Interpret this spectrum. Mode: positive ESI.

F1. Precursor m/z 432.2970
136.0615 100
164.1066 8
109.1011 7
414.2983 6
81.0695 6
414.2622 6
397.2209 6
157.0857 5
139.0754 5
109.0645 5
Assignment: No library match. Ranked ion formulas (unconfirmed): C23H38N5O3+ (score 0.22, explains 87%). By mass alone: 164.1066 C10H14NO+, 157.0857 C8H13O3+, 139.0754 C8H11O2+, 136.0615 C5H6N5+, 109.1011 C8H13+, 109.0645 C7H9O+, 81.0695 C6H9+. Possible markers: 136.0615 (protonated adenine). Retention time: 446 s.

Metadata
Acquired on: Orbitrap Fusion Lumos
Run details: material: algal extract; method: positive mode, MS2, Orbitrap Fusion Lumos
Project: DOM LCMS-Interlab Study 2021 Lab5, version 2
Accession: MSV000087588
